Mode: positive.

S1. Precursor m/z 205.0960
MAJOR (> 50 %): 118.065 [C8H8N+ from *c1c[nH]c2ccccc12] / 143.071 / 146.060 [C9H8NO+ loss of C2H5NO]
MODERATE (10–50 %): 115.054 [C9H7+ loss of C2H6N2O2] / 132.080 [C9H10N+ from *Cc1c[nH]c2ccccc12] / 142.065 [C10H8N+ loss of CH5NO2] / 144.079 / 147.064 / 170.057 / 188.069 [C11H10NO2+ loss of NH3]
Annotation: [M+H]+ of C11H12N2O2, probably Tryptophan, NC(Cc1c[nH]c2ccccc12)C(=O)O. Class: Indoles and derivatives. Retention 1.1 min.
Structure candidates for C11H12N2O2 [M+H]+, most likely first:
  Tryptophan, NC(Cc1c[nH]c2ccccc12)C(=O)O, p=0.70
  not listed, p=0.30

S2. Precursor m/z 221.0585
MAJOR (> 50 %): 108.068 [C6H8N2+•] / 185.082 [C10H9N4+ loss of HCl] / 186.089 [C10H10N4+•]
MODERATE (10–50 %): 107.060 [C6H7N2+] / 187.091 / 221.059 [precursor]
MINOR (≤ 10 %): 103.053 / 120.082 / 123.091 / 170.071 [C10H8N3+ loss of H2ClN]
Annotation: Likely formula C10H9ClN4 ([M+H]+, ion C10H10ClN4+). Retention 0.5 min.

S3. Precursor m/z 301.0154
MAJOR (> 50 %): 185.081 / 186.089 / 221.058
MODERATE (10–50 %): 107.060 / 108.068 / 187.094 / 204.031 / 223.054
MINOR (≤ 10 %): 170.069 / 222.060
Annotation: Precursor loses SO3 to 221.058. Formula candidates: C10H10ClN4O3S+, score 0.16. Retention 0.6 min.

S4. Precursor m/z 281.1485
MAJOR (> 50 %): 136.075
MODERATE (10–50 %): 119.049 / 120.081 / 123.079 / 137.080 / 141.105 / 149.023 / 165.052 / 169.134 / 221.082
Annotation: Composition C14H21N2O4+; not identified further. A better scan would help confirm this. Retention 0.6 min.

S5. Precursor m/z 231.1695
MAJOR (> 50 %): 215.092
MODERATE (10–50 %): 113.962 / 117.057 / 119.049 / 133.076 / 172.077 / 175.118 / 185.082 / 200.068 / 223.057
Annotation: Tentative composition C11H23N2O3+. The call may need more than this one scan. Some main peaks are unassigned, so the spectrum may be mixed. Retention 0.7 min.

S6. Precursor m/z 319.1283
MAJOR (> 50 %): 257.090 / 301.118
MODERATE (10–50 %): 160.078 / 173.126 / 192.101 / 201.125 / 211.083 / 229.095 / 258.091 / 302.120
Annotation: Tentative composition C16H19N2O5+. Retention 0.7 min.

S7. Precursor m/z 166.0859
MAJOR (> 50 %): 103.054 [C8H7+ loss of CH5NO2] / 120.081 [C8H10N+ loss of CH2O2]
MODERATE (10–50 %): 104.057 / 121.083
MINOR (≤ 10 %): 91.054 [C7H7+ loss of C2H5NO2] / 118.065 [C8H8N+ loss of CH4O2] / 119.072
Annotation: [M+H]+ of C9H11NO2; best candidate, uncertain: Phenylalanine, NC(Cc1ccccc1)C(=O)O. Retention 0.6 min.
Structure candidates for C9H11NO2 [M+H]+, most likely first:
  Phenylalanine, NC(Cc1ccccc1)C(=O)O, p=0.66
  not listed, p=0.34

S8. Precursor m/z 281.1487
MAJOR (> 50 %): 136.075 [C8H10NO+]
MODERATE (10–50 %): 91.056 / 113.107 [C6H13N2+] / 119.049 [C8H7O+] / 123.080 [C8H11O+] / 149.023 [C8H5O3+] / 163.084 / 191.015 / 215.144
MINOR (≤ 10 %): 107.051
Annotation: Likely formula C14H20N2O4 ([M+H]+, ion C14H21N2O4+). Class: Carboxylic acids and derivatives. Retention 0.6 min.

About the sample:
Organism: Homo sapiens
Instrument: maXis
Preparation in this study: C18 reversed-phase LC-MS/MS, positive polarity, maXis instrument.
Sample: method: C18 LC-MS/MS, positive mode, maXis; material: stool; clinical group: inflammatory bowel disease
Data set: IBD Biobank Stool Samples - C18-LC-MS/MS Positive Polarity
Accession: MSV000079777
